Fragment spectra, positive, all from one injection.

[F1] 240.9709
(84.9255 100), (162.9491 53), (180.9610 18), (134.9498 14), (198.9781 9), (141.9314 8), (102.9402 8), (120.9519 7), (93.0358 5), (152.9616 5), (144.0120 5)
Likely inorganic or metal-containing ion. Estimated probability 0.80. tR 1.9 min.

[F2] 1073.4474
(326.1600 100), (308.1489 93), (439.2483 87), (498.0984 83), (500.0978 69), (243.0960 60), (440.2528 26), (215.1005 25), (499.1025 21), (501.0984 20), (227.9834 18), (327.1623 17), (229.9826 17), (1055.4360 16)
No confident formula. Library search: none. tR 3.5 min.

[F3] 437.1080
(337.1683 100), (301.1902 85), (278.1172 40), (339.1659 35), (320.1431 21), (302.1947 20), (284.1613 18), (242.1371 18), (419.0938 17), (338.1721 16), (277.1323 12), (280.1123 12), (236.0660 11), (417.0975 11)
Losses from the precursor: H2O to 419.0938, HF to 417.0975. No confident formula. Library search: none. tR 1.5 min.

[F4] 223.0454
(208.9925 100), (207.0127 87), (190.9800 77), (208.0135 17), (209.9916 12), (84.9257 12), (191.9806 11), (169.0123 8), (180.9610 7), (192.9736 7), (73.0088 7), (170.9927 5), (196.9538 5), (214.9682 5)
Likely inorganic or metal-containing ion. A better scan would help confirm this. Estimated probability 0.77. tR 3.1 min.

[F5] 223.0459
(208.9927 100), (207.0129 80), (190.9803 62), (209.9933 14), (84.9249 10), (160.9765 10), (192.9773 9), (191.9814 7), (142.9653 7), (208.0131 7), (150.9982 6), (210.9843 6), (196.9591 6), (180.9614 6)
Likely inorganic or metal-containing ion. A better scan would help confirm this. Estimated probability 0.77. tR 3.1 min.

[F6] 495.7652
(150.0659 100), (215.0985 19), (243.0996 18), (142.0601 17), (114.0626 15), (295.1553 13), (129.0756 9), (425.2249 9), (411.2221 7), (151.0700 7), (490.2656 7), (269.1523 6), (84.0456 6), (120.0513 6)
Fragments with one fitting formula: 142.0601 C5H8N3O2+, 84.0456 C4H6NO+. No confident formula. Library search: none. tR 1.1 min.

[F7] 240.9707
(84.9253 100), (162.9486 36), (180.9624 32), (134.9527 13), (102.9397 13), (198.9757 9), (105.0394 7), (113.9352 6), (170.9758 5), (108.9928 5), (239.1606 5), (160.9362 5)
Likely inorganic or metal-containing ion. Estimated probability 0.80. tR 2.8 min.

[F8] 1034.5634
(1016.5531 100), (420.1865 78), (1017.5590 66), (243.0966 31), (421.1875 27), (150.0663 20) [C7H8N3O+], (1018.5594 19), (215.0992 12), (1034.5662 11) [C52H76N9O13+ (precursor)], (168.0788 11), (413.2607 7), (140.0809 7) [C6H10N3O+], (334.1633 7), (774.4407 6)
Best ion formula, uncertain: C52H76N9O13+. Estimated probability 0.51. tR 1.7 min.

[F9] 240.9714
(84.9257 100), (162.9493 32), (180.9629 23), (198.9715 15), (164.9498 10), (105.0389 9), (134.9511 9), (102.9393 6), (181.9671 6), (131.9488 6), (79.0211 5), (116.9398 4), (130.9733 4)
Likely inorganic or metal-containing ion. Estimated probability 0.80. tR 1.7 min.

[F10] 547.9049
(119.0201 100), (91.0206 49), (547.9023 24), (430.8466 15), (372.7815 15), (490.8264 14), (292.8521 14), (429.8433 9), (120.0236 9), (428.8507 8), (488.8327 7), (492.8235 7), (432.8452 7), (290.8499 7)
Likely inorganic or metal-containing ion. Estimated probability 0.80. tR 2.3 min.

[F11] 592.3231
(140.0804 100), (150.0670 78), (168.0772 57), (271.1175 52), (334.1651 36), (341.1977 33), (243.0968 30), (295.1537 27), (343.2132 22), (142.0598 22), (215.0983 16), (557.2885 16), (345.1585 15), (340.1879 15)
Fragments with one fitting formula: 142.0598 C5H8N3O2+. No confident formula. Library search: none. tR 3.3 min.

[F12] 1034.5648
(1016.5507 100) [C52H74N9O12+], (420.1861 76), (1017.5552 72), (150.0666 33) [C7H8N3O+], (1018.5561 21), (243.0974 21), (421.1875 20), (413.2593 13), (1034.5540 11) [C52H76N9O13+ (precursor)], (168.0777 10), (215.0994 8), (140.0802 7), (334.1685 6), (244.0985 6)
Best ion formula, uncertain: C52H76N9O13+. Estimated probability 0.51. tR 1.6 min.

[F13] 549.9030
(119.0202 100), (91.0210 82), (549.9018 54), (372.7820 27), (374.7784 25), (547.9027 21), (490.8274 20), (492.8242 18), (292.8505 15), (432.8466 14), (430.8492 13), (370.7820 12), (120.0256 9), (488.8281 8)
Likely inorganic or metal-containing ion. Estimated probability 0.80. tR 2.9 min.

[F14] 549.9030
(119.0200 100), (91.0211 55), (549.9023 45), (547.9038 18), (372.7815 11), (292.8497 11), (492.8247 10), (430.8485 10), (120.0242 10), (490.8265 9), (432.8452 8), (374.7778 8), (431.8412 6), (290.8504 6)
Likely inorganic or metal-containing ion. Estimated probability 0.80. tR 2.3 min.

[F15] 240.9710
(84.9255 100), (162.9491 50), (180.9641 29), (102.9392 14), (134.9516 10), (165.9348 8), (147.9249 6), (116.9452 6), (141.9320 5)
Likely inorganic or metal-containing ion. Estimated probability 0.80. tR 2.1 min.

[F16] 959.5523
(386.1984 100), (439.2495 50), (326.1606 42), (308.1486 39), (209.1099 34), (387.2051 34), (150.0660 29) [C7H8N3O+], (941.5446 19), (800.4551 18), (181.1129 16), (801.4665 13), (942.5452 12), (295.1518 12), (440.2528 12)
Best ion formula, uncertain: C47H75N8O13+. Estimated probability 0.53. tR 3.1 min.

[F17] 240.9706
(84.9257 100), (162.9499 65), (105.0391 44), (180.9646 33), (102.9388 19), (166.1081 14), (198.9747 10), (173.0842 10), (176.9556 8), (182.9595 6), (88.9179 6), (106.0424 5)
Likely inorganic or metal-containing ion. Estimated probability 0.80. tR 1.3 min.

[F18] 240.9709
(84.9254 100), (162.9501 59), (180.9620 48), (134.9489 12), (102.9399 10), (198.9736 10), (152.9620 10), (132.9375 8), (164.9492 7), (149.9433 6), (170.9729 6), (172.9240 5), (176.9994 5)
Likely inorganic or metal-containing ion. Estimated probability 0.80. tR 2.7 min.

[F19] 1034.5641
(1016.5506 100) [C52H74N9O12+], (420.1853 70), (1017.5582 62), (243.0971 26), (421.1899 25), (150.0651 18) [C7H8N3O+], (1018.5598 17), (215.0984 11), (168.0784 9), (334.1648 8), (1034.5640 8) [C52H76N9O13+ (precursor)], (244.0991 7), (140.0803 5), (1019.5582 5)
Best ion formula, uncertain: C52H76N9O13+. Estimated probability 0.51. tR 1.7 min.

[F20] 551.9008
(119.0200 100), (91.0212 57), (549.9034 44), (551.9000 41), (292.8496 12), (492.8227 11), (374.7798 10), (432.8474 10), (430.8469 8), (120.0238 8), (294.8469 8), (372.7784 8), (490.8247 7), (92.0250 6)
Likely inorganic or metal-containing ion. Estimated probability 0.80. tR 2.3 min.

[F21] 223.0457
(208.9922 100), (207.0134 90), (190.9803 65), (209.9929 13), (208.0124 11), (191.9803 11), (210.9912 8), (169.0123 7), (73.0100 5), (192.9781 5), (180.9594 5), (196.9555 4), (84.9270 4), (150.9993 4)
Likely inorganic or metal-containing ion. A better scan would help confirm this. Estimated probability 0.74. tR 3.0 min.

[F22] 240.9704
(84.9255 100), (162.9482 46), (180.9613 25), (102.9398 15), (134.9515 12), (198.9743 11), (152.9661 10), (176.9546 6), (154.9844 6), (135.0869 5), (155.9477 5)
Likely inorganic or metal-containing ion. Estimated probability 0.80. tR 1.6 min.

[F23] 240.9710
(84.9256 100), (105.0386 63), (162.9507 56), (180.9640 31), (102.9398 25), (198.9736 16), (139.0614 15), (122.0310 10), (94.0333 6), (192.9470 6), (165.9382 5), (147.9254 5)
Likely inorganic or metal-containing ion. Estimated probability 0.80. tR 1.5 min.

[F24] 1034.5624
(1016.5507 100) [C52H74N9O12+], (420.1859 77), (1017.5573 59), (243.0952 25), (421.1888 22), (1018.5505 21), (150.0665 14) [C7H8N3O+], (215.1000 9), (1034.5598 8) [C52H76N9O13+ (precursor)], (413.2570 8), (774.4413 7), (168.0783 7), (1019.5712 7), (140.0797 5)
Best ion formula, uncertain: C52H76N9O13+. Estimated probability 0.51. tR 1.8 min.

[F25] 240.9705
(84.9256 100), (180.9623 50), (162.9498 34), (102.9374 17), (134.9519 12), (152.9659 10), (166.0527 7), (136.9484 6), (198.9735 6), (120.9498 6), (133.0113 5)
Likely inorganic or metal-containing ion. Estimated probability 0.80. tR 2.6 min.

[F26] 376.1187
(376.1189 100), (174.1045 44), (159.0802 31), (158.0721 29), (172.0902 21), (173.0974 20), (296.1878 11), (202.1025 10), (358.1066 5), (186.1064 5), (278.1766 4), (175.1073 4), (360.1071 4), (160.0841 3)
Losses from the precursor: H2O to 358.1066. Formula candidates: C14H22N3O7S+ 0.10. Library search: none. tR 2.8 min.

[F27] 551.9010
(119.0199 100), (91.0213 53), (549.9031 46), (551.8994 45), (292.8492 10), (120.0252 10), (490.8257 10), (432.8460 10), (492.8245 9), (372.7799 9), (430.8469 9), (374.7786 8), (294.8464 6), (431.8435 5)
Likely inorganic or metal-containing ion. Estimated probability 0.80. tR 2.3 min.

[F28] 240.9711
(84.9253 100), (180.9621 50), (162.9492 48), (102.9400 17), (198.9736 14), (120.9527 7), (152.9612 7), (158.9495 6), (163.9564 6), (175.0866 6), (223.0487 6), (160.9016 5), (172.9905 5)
Likely inorganic or metal-containing ion. Estimated probability 0.80. tR 2.7 min.

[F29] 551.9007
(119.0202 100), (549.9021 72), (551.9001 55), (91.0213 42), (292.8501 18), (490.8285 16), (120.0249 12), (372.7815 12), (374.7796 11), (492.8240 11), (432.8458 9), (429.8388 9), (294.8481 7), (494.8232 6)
Likely inorganic or metal-containing ion. Estimated probability 0.80. tR 2.2 min.

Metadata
Sample origin: Rivulariaceae (cyanobacteria)
Instrument: maXis
Method: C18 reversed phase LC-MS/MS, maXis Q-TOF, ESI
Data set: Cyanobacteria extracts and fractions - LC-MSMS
